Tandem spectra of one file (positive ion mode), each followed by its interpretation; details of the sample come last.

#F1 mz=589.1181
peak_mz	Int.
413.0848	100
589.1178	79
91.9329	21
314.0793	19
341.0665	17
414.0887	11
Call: Ion formula probably C25H26NaO15+. (p = 0.69). Retention 96 s.
Annotated peaks: 589.1178 C25H26NaO15+ (precursor) | 413.0848 C19H18NaO9+

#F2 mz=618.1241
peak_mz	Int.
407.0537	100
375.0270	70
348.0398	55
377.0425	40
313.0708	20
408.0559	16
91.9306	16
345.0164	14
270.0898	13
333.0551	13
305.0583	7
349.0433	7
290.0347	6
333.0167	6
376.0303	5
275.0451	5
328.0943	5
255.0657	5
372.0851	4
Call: Ranked ion formulas (unconfirmed): C23H28N3O15S+ (score 0.10, explains 95%). Retention 99 s.

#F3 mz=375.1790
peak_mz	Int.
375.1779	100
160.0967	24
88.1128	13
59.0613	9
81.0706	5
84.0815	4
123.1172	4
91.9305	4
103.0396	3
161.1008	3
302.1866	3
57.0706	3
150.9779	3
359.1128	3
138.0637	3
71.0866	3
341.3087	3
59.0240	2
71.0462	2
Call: By mass alone: 123.1172 C9H15+, 103.0396 C4H7O3+, 88.1128 C5H14N+, 84.0815 C5H10N+, 81.0706 C6H9+, 71.0866 C5H11+, 59.0613 C2H7N2+, 57.0706 C4H9+. Possible markers: 84.0815 (lysine or pipecolate immonium). Retention 127 s.

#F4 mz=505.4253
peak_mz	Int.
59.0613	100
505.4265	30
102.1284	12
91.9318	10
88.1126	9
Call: The ion is C30H58NaO4+. Another ion of the same compound would help confirm this. Some main peaks are unassigned, so the spectrum may be mixed. Retention 317 s.

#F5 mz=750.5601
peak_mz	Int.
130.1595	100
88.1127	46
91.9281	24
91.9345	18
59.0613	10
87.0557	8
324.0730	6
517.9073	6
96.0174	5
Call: By mass alone: 130.1595 C8H20N+, 88.1127 C5H14N+, 87.0557 C3H7N2O+, 59.0613 C2H7N2+. Retention 410 s.

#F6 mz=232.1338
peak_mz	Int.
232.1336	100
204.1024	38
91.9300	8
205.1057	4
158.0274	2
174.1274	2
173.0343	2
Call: Ion formula probably C14H18NO2+. This spectrum alone may not be enough to confirm it. (p = 0.84). Retention 441 s.
Annotated peaks: 232.1336 C14H18NO2+ (precursor) | 204.1024 C12H14NO2+

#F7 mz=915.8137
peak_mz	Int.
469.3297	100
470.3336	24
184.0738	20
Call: Ion formula probably C57H107N2O6+. Another ion of the same compound would help confirm this. (p = 0.69). Retention 574 s.
Annotated peaks: 469.3297 C25H45N2O6+ | 184.0738 C9H12O4+•

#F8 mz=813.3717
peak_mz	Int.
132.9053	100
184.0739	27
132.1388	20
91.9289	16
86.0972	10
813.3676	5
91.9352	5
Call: By mass alone: 132.1388 C7H18NO+, 86.0972 C5H12N+. Retention 678 s.

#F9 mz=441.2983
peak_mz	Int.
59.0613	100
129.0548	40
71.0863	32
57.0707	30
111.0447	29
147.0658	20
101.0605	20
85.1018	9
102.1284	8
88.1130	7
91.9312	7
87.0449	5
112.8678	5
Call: The ion is C26H42NaO4+. Likely class: Benzene and substituted derivatives. Another ion of the same compound would help confirm this. (p = 0.92). Retention 724 s.
Annotated peaks: 147.0658 C6H11O4+ | 129.0548 C6H9O3+ | 111.0447 C6H7O2+ | 101.0605 C5H9O2+ | 87.0449 C4H7O2+ | 85.1018 C6H13+ | 71.0863 C5H11+ | 57.0707 C4H9+

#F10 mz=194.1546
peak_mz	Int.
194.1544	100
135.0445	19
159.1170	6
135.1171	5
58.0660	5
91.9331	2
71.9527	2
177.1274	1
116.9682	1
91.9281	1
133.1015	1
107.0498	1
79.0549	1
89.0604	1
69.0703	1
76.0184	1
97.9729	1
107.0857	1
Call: C12H20NO+; most likely C12H19NO as [M+H]+. No structure assigned. Retention 727 s.

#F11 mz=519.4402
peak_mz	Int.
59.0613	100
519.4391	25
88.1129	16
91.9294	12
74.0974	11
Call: The ion is C31H60NaO4+. Another ion of the same compound would help confirm this. Some main peaks are unassigned, so the spectrum may be mixed. Retention 731 s.

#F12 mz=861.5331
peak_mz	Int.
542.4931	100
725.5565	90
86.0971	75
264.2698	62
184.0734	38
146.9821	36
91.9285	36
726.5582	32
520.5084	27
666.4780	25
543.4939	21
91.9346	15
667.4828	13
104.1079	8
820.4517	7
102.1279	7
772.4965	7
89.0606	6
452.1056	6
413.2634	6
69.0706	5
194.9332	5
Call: By mass alone: 104.1079 C5H14NO+, 102.1279 C6H16N+, 89.0606 C4H9O2+, 86.0971 C5H12N+, 69.0706 C5H9+. Retention 737 s.

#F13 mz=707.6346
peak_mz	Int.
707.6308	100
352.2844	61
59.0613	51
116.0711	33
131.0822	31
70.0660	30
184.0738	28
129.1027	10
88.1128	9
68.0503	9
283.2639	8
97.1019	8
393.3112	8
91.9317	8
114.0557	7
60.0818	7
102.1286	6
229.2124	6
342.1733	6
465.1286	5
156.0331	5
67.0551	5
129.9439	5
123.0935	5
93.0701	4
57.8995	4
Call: By mass alone: 131.0822 C5H11N2O2+, 123.0935 C7H11N2+, 116.0711 C5H10NO2+, 114.0557 C5H8NO2+, 102.1286 C6H16N+, 97.1019 C7H13+, 93.0701 C7H9+, 88.1128 C5H14N+, 70.0660 C4H8N+, 68.0503 C4H6N+, 67.0551 C5H7+, 60.0818 C3H10N+, 59.0613 C2H7N2+. Possible markers: 70.0660 (proline immonium). Retention 780 s.

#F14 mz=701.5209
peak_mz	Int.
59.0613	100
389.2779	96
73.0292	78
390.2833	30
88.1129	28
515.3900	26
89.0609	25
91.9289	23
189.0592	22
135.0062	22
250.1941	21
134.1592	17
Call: By mass alone: 89.0609 C4H9O2+, 88.1129 C5H14N+, 73.0292 C3H5O2+, 59.0613 C2H7N2+. Possible markers: 89.0609 (polyethylene glycol unit). Retention 799 s.

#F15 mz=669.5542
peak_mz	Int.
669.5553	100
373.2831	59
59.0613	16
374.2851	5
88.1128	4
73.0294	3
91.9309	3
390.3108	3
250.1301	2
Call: By mass alone: 88.1128 C5H14N+, 73.0294 C3H5O2+, 59.0613 C2H7N2+. Retention 813 s.

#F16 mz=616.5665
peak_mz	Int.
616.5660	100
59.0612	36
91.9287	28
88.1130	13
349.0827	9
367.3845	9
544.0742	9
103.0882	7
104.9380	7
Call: By mass alone: 103.0882 C4H11N2O+, 88.1130 C5H14N+, 59.0612 C2H7N2+. Retention 851 s.

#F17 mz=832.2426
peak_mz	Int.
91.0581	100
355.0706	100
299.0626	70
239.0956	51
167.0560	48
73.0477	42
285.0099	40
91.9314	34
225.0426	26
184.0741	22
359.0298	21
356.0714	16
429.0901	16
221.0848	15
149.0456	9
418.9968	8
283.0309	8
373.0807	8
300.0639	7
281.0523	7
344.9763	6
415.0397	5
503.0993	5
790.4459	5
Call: Likely siloxane background ion. (p = 0.95). Retention 855 s.

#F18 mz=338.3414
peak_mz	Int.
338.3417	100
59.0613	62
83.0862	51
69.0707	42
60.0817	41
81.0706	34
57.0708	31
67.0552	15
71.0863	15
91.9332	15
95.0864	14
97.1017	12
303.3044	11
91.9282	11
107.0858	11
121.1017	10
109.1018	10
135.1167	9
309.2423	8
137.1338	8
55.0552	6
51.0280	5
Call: C22H44NO+; most likely C22H43NO as [M+H]+. No structure assigned. (p = 0.79). Retention 872 s.
Annotated peaks: 338.3417 C22H44NO+ (precursor) | 303.3044 C22H39+ | 137.1338 C10H17+ | 135.1167 C10H15+ | 121.1017 C9H13+ | 109.1018 C8H13+ | 107.0858 C8H11+ | 97.1017 C7H13+ | 95.0864 C7H11+ | 83.0862 C6H11+ | 81.0706 C6H9+ | 71.0863 C5H11+ | 69.0707 C5H9+ | 67.0552 C5H7+ | 60.0817 C3H10N+ | 57.0708 C4H9+ | 55.0552 C4H7+

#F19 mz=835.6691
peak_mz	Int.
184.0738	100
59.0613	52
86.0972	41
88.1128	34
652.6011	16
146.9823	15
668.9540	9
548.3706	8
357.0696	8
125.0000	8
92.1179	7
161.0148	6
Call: Ion formula probably C47H93N2NaO6P+. (p = 0.69). Retention 872 s.
Annotated peaks: 146.9823 C2H5NaO4P+ | 88.1128 C5H14N+ | 86.0972 C5H12N+ | 59.0613 C2H7N2+

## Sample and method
Species: Homo sapiens
Instrument: Q-Exactive
Preparation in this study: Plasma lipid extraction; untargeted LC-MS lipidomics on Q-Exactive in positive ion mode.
Clinical group: normal control
Method: positive mode LC-MS, Q-Exactive
Material: plasma
Study: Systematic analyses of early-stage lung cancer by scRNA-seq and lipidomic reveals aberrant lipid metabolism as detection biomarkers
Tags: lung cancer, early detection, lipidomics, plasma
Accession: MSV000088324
